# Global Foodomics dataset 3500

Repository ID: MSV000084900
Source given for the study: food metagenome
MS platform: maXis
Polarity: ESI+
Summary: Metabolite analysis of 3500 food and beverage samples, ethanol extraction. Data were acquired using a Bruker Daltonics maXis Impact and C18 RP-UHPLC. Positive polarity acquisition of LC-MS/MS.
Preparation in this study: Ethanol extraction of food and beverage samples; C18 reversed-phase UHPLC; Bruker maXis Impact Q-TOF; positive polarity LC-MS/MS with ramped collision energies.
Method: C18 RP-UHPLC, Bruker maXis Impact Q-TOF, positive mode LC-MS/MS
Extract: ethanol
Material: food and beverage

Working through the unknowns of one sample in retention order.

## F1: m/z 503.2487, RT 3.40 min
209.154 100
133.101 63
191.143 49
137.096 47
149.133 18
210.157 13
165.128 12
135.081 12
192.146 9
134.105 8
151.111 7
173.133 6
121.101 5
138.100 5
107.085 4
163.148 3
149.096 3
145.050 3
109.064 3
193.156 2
Tentatively CC1=C(C=CC(C)OC2OC(COC3OCC(O)C(O)C3O)C(O)C(O)C2O)C(C)(C)CC(=O)C1 or a related isomer (C24H38O11, [M+H]+). Estimated probability 0.51.
Ranked candidates for C24H38O11 [M+H]+: CC1=C(C=CC(C)OC2OC(COC3OCC(O)C(O)C3O)C(O)C(O)C2O)C(C)(C)CC(=O)C1, p=25% | CC1=CC(=O)CC(C)(C)C1C=CC(C)OC1OC(COC2OC(CO)C(O)C2O)C(O)C(O)C1O, p=7% | CC1=C(C=CC(C)OC2OC(CO)C(O)C(O)C2OC2OCC(O)(CO)C2O)C(C)(C)CC(=O)C1, p=5% | 3-Oxo-alpha-ionol 9-[apiosyl-(1->6)-glucoside], CC1=CC(=O)CC(C)(C)C1C=CC(C)OC1OC(COC2OCC(O)(CO)C2O)C(O)C(O)C1O, p=3% | something else, p=60%
Peaks: m/z 107.085 C8H11+ | m/z 121.101 C9H13+ | m/z 133.101 C10H13+ | m/z 135.081 C9H11O+ | m/z 137.096 C9H13O+ | m/z 149.133 C11H17+ | m/z 151.111 C10H15O+ | m/z 165.128 C11H17O+ | m/z 173.133 C13H17+ | m/z 191.143 C13H19O+ | m/z 209.154 C13H21O2+

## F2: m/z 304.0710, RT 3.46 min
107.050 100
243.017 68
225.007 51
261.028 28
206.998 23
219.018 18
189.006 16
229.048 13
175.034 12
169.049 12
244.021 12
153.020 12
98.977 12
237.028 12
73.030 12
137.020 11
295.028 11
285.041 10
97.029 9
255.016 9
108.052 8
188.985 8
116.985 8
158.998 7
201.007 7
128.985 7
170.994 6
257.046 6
Probably not a sample metabolite as such: calcium adduct ion, CaC10H18NO7+. Estimated probability 0.62.

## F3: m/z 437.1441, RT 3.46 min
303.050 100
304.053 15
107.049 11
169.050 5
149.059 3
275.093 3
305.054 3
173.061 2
Likely Phloridzin, O=C(CCc1ccc(O)cc1)c1c(O)cc(O)cc1OC1OC(CO)C(O)C(O)C1O or a close isomer (C21H24O10, [M+H]+). Class: Flavonoids. Estimated probability 0.73.
Ranked candidates for C21H24O10 [M+H]+: Phloridzin, O=C(CCc1ccc(O)cc1)c1c(O)cc(O)cc1OC1OC(CO)C(O)C(O)C1O, p=39% | Trilobatin, O=C(CCc1ccc(O)cc1)c1c(O)cc(OC2OC(CO)C(O)C(O)C2O)cc1O, p=10% | something else, p=51%
Peaks: m/z 107.049 C7H7O+ | m/z 169.050 C8H9O4+ | m/z 303.050 C15H11O7+

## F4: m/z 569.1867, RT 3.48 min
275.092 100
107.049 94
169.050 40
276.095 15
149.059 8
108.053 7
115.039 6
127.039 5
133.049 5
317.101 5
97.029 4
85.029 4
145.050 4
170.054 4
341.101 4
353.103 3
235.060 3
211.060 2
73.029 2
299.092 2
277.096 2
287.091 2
Likely formula C26H32O14 ([M+H]+, ion C26H33O14+). Class: Flavonoids. Estimated probability 1.00.
Ranked candidates for C26H32O14 [M+H]+: O=C(CCc1ccc(O)cc1)c1c(O)cc(O)cc1OC1OC(COC2OCC(O)C(O)C2O)C(O)C(O)C1O, p=30% | Phloretin xylosyl-galactoside, O=C(CCc1ccc(O)cc1)c1c(O)cc(O)cc1OC1OC(CO)C(O)C(O)C1OC1OC(CO)C(O)C1O, p=4% | something else, p=66%
Peaks: m/z 85.029 C4H5O2+ | m/z 97.029 C5H5O2+ | m/z 107.049 C7H7O+ | m/z 115.039 C5H7O3+ | m/z 127.039 C6H7O3+ | m/z 133.049 C5H9O4+ | m/z 145.050 C6H9O4+ | m/z 149.059 C9H9O2+ | m/z 169.050 C8H9O4+ | m/z 275.092 C15H15O5+

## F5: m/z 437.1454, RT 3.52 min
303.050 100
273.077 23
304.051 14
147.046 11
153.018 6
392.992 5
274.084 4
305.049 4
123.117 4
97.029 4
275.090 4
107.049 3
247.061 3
Tentatively Phloridzin, O=C(CCc1ccc(O)cc1)c1c(O)cc(O)cc1OC1OC(CO)C(O)C(O)C1O or a related isomer (C21H24O10, [M+H]+). This scan alone may not settle the call. Estimated probability 0.68.
Ranked candidates for C21H24O10 [M+H]+: Phloridzin, O=C(CCc1ccc(O)cc1)c1c(O)cc(O)cc1OC1OC(CO)C(O)C(O)C1O, p=35% | Trilobatin, O=C(CCc1ccc(O)cc1)c1c(O)cc(OC2OC(CO)C(O)C(O)C2O)cc1O, p=9% | something else, p=56%
Peaks: m/z 153.018 C7H5O4+ | m/z 273.077 C15H13O5+ | m/z 303.050 C15H11O7+

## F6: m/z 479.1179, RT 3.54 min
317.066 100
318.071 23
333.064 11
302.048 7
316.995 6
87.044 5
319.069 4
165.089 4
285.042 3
Ion formula probably C22H23O12+. This scan alone may not settle the call. Estimated probability 0.74.
Peaks: m/z 87.044 C4H7O2+ | m/z 317.066 C16H13O7+

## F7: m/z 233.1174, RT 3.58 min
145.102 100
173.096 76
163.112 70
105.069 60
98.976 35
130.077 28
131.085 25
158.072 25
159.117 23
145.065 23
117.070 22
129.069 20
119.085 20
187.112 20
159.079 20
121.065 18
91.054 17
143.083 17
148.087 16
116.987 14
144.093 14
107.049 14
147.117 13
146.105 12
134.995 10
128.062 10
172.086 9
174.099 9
Likely formula C14H16O3 ([M+H]+, ion C14H17O3+). Estimated probability 0.78.
Peaks: m/z 91.054 C7H7+ | m/z 105.069 C8H9+ | m/z 107.049 C7H7O+ | m/z 117.070 C9H9+ | m/z 121.065 C8H9O+ | m/z 128.062 C10H8+• | m/z 129.069 C10H9+ | m/z 130.077 C10H10+• | m/z 131.085 C10H11+ | m/z 144.093 C11H12+• | m/z 145.065 C10H9O+ loss of C4H8O2 | m/z 145.102 C11H13+ loss of C3H4O3 | m/z 147.117 C11H15+ loss of C3H2O3 | m/z 158.072 C11H10O+• | m/z 159.117 C12H15+ loss of C2H2O3 | m/z 163.112 C11H15O+ loss of C3H2O2 | m/z 173.096 C12H13O+ loss of C2H4O2 | m/z 187.112 C13H15O+ loss of CH2O2

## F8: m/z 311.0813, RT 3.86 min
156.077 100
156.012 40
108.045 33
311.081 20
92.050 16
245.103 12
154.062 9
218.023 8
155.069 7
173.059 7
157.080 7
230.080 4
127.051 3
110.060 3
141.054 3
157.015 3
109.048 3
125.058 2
Likely Sulfadimethoxine, COc1cc(NS(=O)(=O)c2ccc(N)cc2)nc(OC)n1 (C12H14N4O4S, [M+H]+). Estimated probability 0.79.
Ranked candidates for C12H14N4O4S [M+H]+: Sulfadimethoxine, COc1cc(NS(=O)(=O)c2ccc(N)cc2)nc(OC)n1, p=79% | sulphamoprine, COc1cc(OC)nc(NS(=O)(=O)c2ccc(N)cc2)n1, p=9% | Sulfadoxine, COc1ncnc(NS(=O)(=O)c2ccc(N)cc2)c1OC, p=5% | something else, p=7%
Peaks: m/z 92.050 C6H6N+ | m/z 108.045 C6H6NO+ | m/z 154.062 C6H8N3O2+ | m/z 156.012 C6H6NO2S+ | m/z 156.077 C6H10N3O2+ | m/z 218.023 C6H8N3O4S+ loss of C6H7N | m/z 245.103 C12H13N4O2+ loss of H2O2S | m/z 311.081 C12H15N4O4S+ precursor
